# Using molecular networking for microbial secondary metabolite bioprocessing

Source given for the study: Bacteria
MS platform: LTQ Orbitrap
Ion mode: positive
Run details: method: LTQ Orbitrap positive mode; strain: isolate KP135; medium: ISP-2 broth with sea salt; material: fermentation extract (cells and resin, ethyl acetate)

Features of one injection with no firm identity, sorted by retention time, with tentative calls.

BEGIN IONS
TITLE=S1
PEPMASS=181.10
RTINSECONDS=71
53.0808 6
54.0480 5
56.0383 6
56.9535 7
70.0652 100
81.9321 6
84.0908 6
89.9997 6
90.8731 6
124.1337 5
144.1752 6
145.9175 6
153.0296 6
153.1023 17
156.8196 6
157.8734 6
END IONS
Unassigned.

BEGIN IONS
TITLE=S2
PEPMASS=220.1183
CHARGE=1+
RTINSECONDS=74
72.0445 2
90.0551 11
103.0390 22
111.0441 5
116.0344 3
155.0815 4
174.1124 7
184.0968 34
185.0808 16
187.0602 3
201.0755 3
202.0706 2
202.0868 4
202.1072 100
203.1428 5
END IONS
Small ions: 174.1124 C8H16NO3+, 103.0390 C4H7O3+, 90.0551 C3H8NO2+.

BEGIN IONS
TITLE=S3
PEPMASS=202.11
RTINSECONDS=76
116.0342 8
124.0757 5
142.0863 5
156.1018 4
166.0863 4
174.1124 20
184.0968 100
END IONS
Unassigned.

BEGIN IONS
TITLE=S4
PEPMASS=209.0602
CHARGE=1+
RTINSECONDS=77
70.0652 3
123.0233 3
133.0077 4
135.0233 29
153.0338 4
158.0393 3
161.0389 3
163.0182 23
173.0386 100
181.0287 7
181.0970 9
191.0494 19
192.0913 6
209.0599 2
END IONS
Reads as calcium adduct ion (CaC11H14Na+). (p = 0.61)

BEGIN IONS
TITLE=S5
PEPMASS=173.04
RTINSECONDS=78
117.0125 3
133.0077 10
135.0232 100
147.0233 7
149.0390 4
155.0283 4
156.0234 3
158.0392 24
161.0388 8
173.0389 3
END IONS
Reads as calcium adduct ion (CaC7H14Cl+). (p = 0.66)

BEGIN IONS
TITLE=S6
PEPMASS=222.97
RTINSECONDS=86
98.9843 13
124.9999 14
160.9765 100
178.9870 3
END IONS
Reads as calcium adduct ion (CaC8H6NO2Cl+). (p = 0.63)

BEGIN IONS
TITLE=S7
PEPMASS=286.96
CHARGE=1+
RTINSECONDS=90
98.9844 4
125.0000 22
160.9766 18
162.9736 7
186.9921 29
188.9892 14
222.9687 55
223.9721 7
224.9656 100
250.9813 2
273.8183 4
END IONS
Likely inorganic or metal-containing ion. (p = 0.80)

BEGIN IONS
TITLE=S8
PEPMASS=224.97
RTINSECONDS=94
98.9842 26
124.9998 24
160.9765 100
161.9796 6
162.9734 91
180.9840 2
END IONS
Likely inorganic or metal-containing ion. (p = 0.80)

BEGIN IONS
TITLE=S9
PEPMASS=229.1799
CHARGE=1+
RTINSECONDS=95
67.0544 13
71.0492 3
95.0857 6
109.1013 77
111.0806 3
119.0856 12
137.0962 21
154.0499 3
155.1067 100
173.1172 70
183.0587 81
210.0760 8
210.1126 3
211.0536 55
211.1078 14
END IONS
Small ions: 173.1172 C9H17O3+, 155.1067 C9H15O2+, 109.1013 C8H13+, 95.0857 C7H11+, 67.0544 C5H7+.

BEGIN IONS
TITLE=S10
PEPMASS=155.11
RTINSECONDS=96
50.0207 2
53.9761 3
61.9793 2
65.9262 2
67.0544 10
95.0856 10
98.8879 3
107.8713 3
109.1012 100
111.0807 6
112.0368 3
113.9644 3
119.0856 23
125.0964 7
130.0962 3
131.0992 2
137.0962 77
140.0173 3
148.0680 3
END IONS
No confident match or formula.

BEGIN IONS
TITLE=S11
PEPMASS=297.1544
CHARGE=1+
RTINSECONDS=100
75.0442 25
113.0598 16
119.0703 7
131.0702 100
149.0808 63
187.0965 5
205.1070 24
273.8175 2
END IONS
Possibly a dimer of the ion at 149.0808. Small ions: 149.0808 C6H13O4+, 131.0702 C6H11O3+, 119.0703 C5H11O3+, 75.0442 C3H7O2+.

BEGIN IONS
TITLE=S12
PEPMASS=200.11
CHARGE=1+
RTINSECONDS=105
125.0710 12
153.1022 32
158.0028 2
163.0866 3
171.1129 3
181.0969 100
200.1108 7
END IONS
Unassigned.

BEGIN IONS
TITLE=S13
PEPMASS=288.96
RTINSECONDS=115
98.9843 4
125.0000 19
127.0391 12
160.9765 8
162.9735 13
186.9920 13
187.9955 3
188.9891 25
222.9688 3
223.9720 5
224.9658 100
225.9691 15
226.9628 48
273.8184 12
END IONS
Likely inorganic or metal-containing ion. (p = 0.80)

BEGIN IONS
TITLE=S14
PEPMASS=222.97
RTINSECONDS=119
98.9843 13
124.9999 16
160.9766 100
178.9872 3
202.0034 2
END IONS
Reads as calcium adduct ion (CaC8H6NO2Cl+). (p = 0.63)

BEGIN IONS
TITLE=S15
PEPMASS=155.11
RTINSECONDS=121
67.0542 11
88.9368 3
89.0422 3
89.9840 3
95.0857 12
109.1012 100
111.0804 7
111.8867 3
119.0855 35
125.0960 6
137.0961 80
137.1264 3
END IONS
No confident match or formula.
